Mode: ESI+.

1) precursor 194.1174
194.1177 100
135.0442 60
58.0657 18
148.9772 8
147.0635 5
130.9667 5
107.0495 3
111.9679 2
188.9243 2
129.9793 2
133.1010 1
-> Ion formula C11H16NO2+; adduct and structure open. This scan alone may not settle the call. (p = 0.97). Retention time: 5.9 min.
Ranked candidates for C11H16NO2 [M]+: (4-carboxyphenyl)methyl-trimethylazanium, C[N+](C)(C)Cc1ccc(C(=O)O)cc1, p=0.47; none of these, p=0.53
Fragment ions: 194.1177 precursor; 135.0442 C8H7O2+; 107.0495 C7H7O+; 58.0657 C3H8N+

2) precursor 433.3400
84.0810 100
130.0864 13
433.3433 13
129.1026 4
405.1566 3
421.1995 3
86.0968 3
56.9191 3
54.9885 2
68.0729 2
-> Likely the lipid FA 20:4 amide of lysine (C26H44N2O3, [M+H]+). (p = 0.85). Retention time: 5.9 min.
Fragment ions: 433.3433 precursor; 130.0864 C6H12NO2+; 84.0810 C5H10N+

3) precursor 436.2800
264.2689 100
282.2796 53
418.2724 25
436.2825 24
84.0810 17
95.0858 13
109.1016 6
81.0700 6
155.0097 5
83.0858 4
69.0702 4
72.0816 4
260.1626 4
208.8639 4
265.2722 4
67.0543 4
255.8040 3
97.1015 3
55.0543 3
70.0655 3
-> Tentatively the lipid LPE O-16:2 (C21H42NO6P, [M+H]+). (p = 0.69). Retention time: 5.9 min.
Fragment ions: 436.2825 precursor; 418.2724 C21H41NO5P+; 282.2796 C18H36NO+; 264.2689 C18H34N+; 155.0097 C3H8O5P+; 109.1016 C8H13+; 95.0858 C7H11+; 84.0810 C5H10N+; 83.0858 C6H11+; 81.0700 C6H9+; 69.0702 C5H9+

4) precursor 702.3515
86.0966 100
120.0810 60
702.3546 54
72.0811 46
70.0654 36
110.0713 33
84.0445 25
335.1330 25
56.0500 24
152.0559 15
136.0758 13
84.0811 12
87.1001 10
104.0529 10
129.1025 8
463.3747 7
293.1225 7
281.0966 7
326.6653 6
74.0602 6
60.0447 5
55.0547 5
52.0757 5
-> Tentative composition C33H53N5NaO8S+. This scan alone may not settle the call. (p = 0.71). Retention time: 5.9 min.
Fragment ions: 702.3546 precursor; 136.0758 C8H10NO+; 129.1025 C6H13N2O+; 120.0810 C8H10N+; 110.0713 C5H8N3+; 104.0529 C4H10NS+; 86.0966 C5H12N+; 84.0811 C5H10N+; 84.0445 C4H6NO+; 74.0602 C3H8NO+; 72.0811 C4H10N+; 70.0654 C4H8N+; 60.0447 C2H6NO+; 56.0500 C3H6N+; 55.0547 C4H7+

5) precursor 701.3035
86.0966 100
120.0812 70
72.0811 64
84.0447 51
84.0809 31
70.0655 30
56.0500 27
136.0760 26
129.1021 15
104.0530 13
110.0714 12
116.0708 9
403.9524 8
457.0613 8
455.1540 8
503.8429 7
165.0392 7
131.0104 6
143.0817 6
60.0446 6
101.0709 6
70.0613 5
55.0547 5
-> Low-mass fragments fit 143.0817 C6H11N2O2+, 136.0760 C8H10NO+, 120.0812 C8H10N+, 116.0708 C5H10NO2+, 110.0714 C5H8N3+, 101.0709 C4H9N2O+, 86.0966 C5H12N+, 84.0809 C5H10N+, 84.0447 C4H6NO+, 72.0811 C4H10N+, 70.0655 C4H8N+, 60.0446 C2H6NO+, 56.0500 C3H6N+, 55.0547 C4H7+. Commonly read as 136.0760 (tyrosine immonium), 120.0812 (phenylalanine immonium), 86.0966 (leucine or isoleucine immonium), though other structures fit. Retention time: 5.9 min.

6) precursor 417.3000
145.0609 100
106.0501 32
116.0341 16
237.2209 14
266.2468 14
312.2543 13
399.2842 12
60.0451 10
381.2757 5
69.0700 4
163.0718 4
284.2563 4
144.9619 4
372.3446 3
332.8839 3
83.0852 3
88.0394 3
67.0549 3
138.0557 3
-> Low-mass fragments fit 145.0609 C5H9N2O3+, 116.0341 C4H6NO3+, 106.0501 C3H8NO3+, 60.0451 C2H6NO+. Retention time: 6.0 min.

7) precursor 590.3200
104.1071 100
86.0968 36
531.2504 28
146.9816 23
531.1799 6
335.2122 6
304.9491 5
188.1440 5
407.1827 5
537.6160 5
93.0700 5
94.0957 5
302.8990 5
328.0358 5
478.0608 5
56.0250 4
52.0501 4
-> Tentatively the lipid LPC 22:6 (C30H50NO7P, [M+Na]+). (p = 0.59). Retention time: 6.0 min.
Fragment ions: 531.2504 C27H41NaO7P+; 188.1440 C13H18N+; 146.9816 C2H5NaO4P+; 104.1071 C5H14NO+; 93.0700 C7H9+; 86.0968 C5H12N+

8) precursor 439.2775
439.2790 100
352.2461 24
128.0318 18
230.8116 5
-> Tentative composition C21H40N2NaO6+. (p = 0.85). Retention time: 6.0 min.
Fragment ions: 439.2790 precursor; 352.2461 C18H35NNaO4+; 128.0318 C3H7NNaO3+

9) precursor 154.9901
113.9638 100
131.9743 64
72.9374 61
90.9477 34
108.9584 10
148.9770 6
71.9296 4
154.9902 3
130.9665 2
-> Likely inorganic or metal-containing ion. (p = 0.80). Retention time: 6.0 min.

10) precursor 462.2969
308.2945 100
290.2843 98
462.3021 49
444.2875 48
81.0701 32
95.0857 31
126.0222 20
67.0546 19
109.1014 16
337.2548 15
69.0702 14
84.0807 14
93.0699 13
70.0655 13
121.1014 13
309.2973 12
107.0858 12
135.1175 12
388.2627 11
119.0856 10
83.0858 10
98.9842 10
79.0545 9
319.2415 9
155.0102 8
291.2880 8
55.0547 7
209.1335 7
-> Likely the lipid LPE O-18:3 (C23H44NO6P, [M+H]+). (p = 0.84). Retention time: 6.1 min.
Fragment ions: 462.3021 precursor; 444.2875 C23H43NO5P+; 388.2627 C20H39NO4P+; 319.2415 C17H36O3P+; 308.2945 C20H38NO+; 290.2843 C20H36N+; 209.1335 C16H17+; 155.0102 C3H8O5P+; 135.1175 C10H15+; 121.1014 C9H13+; 119.0856 C9H11+; 109.1014 C8H13+; 107.0858 C8H11+; 98.9842 H4O4P+; 95.0857 C7H11+; 93.0699 C7H9+; 84.0807 C5H10N+; 83.0858 C6H11+; 81.0701 C6H9+; 79.0545 C6H7+; 70.0655 C4H8N+; 69.0702 C5H9+; 67.0546 C5H7+; 55.0547 C4H7+

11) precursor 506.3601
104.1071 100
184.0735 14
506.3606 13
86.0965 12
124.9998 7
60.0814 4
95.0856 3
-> Likely the lipid LPC O-18:2 (C26H52NO6P, [M+H]+). (p = 0.78). Retention time: 6.1 min.
Fragment ions: 506.3606 precursor; 184.0735 C5H15NO4P+; 124.9998 C2H6O4P+; 104.1071 C5H14NO+; 86.0965 C5H12N+; 60.0814 C3H10N+

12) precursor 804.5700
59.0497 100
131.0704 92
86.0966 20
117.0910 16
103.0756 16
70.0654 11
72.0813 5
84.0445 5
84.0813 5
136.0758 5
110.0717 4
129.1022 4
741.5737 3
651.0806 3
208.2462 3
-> Tentative composition C39H82NO15+. (p = 0.69). Retention time: 6.1 min.
Fragment ions: 131.0704 C6H11O3+; 117.0910 C6H13O2+; 103.0756 C5H11O2+; 59.0497 C3H7O+

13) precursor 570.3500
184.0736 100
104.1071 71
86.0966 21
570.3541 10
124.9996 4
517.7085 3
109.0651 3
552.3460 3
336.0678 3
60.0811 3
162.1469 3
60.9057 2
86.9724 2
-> Low-mass fragments fit 104.1071 C5H14NO+, 86.0966 C5H12N+. Commonly read as 104.1071 (choline), though other structures fit. Retention time: 6.1 min.

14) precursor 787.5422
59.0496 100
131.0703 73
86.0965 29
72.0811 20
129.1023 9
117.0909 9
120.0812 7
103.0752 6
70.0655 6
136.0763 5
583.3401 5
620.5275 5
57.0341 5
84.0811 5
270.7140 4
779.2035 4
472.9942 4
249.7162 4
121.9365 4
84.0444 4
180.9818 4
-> Low-mass fragments fit 131.0703 C6H11O3+, 129.1023 C6H13N2O+, 120.0812 C8H10N+, 86.0965 C5H12N+, 72.0811 C4H10N+, 70.0655 C4H8N+, 59.0496 C3H7O+. Commonly read as 86.0965 (leucine or isoleucine immonium), though other structures fit. Retention time: 6.1 min.

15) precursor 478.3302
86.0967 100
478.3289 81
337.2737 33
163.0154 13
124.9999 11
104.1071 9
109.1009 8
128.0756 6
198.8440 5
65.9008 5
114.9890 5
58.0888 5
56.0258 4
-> Ion formula C24H49NO6P+; adduct and structure open. Class: Glycerophospholipids. (p = 0.98). Retention time: 6.2 min.
Fragment ions: 478.3289 precursor; 337.2737 C21H37O3+; 163.0154 C5H8O4P+; 124.9999 C2H6O4P+; 109.1009 C8H13+; 104.1071 C5H14NO+; 86.0967 C5H12N+

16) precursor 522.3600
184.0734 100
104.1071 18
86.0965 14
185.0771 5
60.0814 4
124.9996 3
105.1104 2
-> Low-mass fragments fit 104.1071 C5H14NO+, 86.0965 C5H12N+. Commonly read as 104.1071 (choline), though other structures fit. Retention time: 6.2 min.

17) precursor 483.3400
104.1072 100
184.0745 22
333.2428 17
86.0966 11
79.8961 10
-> Low-mass fragments fit 104.1072 C5H14NO+, 86.0966 C5H12N+. Commonly read as 104.1072 (choline), though other structures fit. Retention time: 6.2 min.

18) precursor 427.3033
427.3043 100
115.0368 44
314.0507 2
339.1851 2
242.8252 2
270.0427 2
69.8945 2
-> Tentative composition C22H44NaO6+. This scan alone may not settle the call. (p = 0.82). Retention time: 6.2 min.
Fragment ions: 427.3043 precursor; 115.0368 C3H8NaO3+

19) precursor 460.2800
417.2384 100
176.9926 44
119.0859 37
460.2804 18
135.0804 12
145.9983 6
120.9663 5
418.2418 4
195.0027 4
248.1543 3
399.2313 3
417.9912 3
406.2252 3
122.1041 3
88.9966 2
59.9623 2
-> Tentatively the lipid LPE O-16:1 (C21H44NO6P, [M+Na]+). (p = 0.52). Retention time: 6.3 min.
Fragment ions: 460.2804 precursor; 417.2384 C19H39NaO6P+; 176.9926 C3H7NaO5P+; 145.9983 C2H6NNaO3P+; 135.0804 C9H11O+; 119.0859 C9H11+

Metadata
Organism: Mus musculus
Mass spectrometer: Q Exactive
Extract: methanol-water (1:1)
Material: caecum
Method: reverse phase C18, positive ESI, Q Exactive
Title: ABX 3D Mouse Plates 1-16
MassIVE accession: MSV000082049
